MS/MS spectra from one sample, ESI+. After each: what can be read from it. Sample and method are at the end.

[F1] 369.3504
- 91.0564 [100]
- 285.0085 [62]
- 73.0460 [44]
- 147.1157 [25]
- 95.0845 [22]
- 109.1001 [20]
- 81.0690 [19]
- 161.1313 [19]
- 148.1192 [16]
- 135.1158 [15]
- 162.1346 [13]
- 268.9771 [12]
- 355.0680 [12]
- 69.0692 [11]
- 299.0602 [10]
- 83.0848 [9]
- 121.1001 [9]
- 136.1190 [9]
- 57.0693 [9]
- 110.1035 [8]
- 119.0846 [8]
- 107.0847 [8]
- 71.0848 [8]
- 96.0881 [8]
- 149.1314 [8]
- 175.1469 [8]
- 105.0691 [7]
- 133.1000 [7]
The ion is C27H45+. This scan alone may not settle the call. Some main peaks are unassigned, so the spectrum may be mixed. Observed at 3.3 min.

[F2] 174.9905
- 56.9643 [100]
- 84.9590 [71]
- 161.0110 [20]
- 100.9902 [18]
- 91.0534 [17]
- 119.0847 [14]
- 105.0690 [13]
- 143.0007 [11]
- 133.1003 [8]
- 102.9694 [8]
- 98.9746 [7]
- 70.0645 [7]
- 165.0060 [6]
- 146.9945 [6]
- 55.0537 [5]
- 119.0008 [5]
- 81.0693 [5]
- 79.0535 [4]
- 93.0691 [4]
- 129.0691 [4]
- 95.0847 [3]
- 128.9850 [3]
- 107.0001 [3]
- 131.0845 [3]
Reads as calcium adduct ion (CaC4H7O5+). This scan alone may not settle the call. Estimated probability 0.91. Observed at 3.3 min.

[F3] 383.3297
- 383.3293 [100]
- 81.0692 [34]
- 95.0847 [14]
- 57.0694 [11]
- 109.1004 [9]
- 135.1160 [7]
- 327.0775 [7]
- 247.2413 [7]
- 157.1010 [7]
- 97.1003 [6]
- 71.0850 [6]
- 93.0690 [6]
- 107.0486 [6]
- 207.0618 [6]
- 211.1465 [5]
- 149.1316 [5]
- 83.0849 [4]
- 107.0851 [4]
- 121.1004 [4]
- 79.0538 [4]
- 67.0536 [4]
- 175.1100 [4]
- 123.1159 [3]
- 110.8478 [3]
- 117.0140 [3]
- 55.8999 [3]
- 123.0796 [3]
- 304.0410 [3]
Tentatively 3,5-cholestadien-7-one, CC(C)CCCC(C)C1CCC2C3C(=O)C=C4C=CCCC4(C)C3CCC12C or a related isomer (C27H42O, [M+H]+). Likely class: Steroids and steroid derivatives. Estimated probability 0.51. Observed at 3.3 min.
Ranked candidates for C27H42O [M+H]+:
0.41 3,5-cholestadien-7-one, CC(C)CCCC(C)C1CCC2C3C(=O)C=C4C=CCCC4(C)C3CCC12C
0.20 CC(C)CCCC(C)C1CCC2C3=CC=C4CC(=O)CCC4(C)C3CCC21C
0.06 CC(C)CCCC(C)C1CCC2C3=CC(=O)C4CC=CCC4(C)C3CCC21C
0.33 none of these
Annotated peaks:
57.0694 C4H9+
67.0536 C5H7+
71.0850 C5H11+
79.0538 C6H7+
81.0692 C6H9+
83.0849 C6H11+
93.0690 C7H9+
95.0847 C7H11+
97.1003 C7H13+
107.0486 C7H7O+
107.0851 C8H11+
109.1004 C8H13+
121.1004 C9H13+
123.0796 C8H11O+
123.1159 C9H15+
135.1160 C10H15+
149.1316 C11H17+
157.1010 C12H13+
175.1100 C12H15O+
211.1465 C16H19+
383.3293 C27H43O+ precursor

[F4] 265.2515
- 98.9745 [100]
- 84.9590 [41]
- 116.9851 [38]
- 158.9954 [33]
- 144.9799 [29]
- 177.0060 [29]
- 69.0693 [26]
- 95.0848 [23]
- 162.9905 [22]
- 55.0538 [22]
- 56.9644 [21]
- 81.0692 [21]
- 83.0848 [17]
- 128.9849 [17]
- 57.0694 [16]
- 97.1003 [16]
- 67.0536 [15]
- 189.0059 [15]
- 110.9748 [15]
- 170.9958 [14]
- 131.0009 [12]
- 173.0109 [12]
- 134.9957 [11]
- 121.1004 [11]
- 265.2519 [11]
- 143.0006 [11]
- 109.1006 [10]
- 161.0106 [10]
The ion is C18H33O+. Some main peaks are unassigned, so the spectrum may be mixed. Observed at 3.3 min.

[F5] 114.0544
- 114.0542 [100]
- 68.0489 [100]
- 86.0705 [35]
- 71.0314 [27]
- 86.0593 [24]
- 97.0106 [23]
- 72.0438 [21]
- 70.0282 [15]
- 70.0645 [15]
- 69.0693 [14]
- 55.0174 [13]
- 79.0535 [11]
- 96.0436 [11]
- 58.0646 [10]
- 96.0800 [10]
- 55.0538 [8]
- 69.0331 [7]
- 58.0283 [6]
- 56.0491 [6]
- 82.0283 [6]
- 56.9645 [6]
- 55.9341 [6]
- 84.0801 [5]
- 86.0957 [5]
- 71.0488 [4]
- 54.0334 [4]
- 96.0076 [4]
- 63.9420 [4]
C5H8NO2+; most likely C5H7NO2 as [M+H]+. No structure assigned. Estimated probability 0.87. Observed at 3.4 min.
Annotated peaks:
54.0334 C3H4N+ loss of C2H4O2
55.0174 C3H3O+ loss of C2H5NO
55.0538 C4H7+ loss of CHNO2
56.0491 C3H6N+ loss of C2H2O2
58.0283 C2H4NO+ loss of C3H4O
58.0646 C3H8N+ loss of C2O2
68.0489 C4H6N+ loss of CH2O2
69.0331 C4H5O+ loss of CH3NO
70.0282 C3H4NO+ loss of C2H4O
70.0645 C4H8N+ loss of CO2
71.0488 C4H7O+ loss of HNCO
72.0438 C3H6NO+ loss of C2H2O
82.0283 C4H4NO+ loss of CH4O
86.0593 C4H8NO+ loss of CO
96.0436 C5H6NO+ loss of H2O
114.0542 C5H8NO2+ precursor

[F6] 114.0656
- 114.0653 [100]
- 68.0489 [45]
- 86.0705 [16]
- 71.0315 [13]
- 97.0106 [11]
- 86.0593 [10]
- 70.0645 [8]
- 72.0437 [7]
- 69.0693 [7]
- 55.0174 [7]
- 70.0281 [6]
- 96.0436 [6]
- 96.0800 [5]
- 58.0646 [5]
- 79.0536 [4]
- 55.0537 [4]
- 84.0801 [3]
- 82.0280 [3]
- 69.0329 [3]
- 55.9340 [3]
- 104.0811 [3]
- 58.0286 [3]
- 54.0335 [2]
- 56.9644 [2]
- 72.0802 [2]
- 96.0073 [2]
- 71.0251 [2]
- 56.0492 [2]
C4H8N3O+; most likely C4H7N3O as [M+H]+. No structure assigned. Observed at 3.4 min.

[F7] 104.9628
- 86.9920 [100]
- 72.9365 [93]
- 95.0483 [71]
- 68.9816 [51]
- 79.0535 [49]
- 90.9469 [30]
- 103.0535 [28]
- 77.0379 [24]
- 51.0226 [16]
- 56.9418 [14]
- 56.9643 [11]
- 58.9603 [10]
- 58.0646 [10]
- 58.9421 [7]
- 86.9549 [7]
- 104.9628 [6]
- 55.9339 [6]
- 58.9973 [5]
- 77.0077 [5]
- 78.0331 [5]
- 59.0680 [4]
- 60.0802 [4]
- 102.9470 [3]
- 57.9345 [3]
Precursor loses CH4O to 72.9365. Observed at 3.4 min.

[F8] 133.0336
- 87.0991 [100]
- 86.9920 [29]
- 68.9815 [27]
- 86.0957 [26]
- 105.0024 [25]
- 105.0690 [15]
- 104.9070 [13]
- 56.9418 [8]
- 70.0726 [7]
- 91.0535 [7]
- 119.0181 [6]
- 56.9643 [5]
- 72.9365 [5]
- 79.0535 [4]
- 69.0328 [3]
Reads as magnesium adduct ion (MgC3H9O4+). This scan alone may not settle the call. Estimated probability 0.93. Observed at 3.4 min.

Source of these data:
Source: Homo sapiens
Acquired on: Orbitrap Fusion Lumos
Preparation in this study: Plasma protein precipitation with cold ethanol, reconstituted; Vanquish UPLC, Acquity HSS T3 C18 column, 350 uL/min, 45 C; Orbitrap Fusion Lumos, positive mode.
Material: plasma (NIST RM 8231 suite)
Extract: cold ethanol protein precipitation
Group: suite 2 material A
Method: C18 HSS T3, positive mode
Project: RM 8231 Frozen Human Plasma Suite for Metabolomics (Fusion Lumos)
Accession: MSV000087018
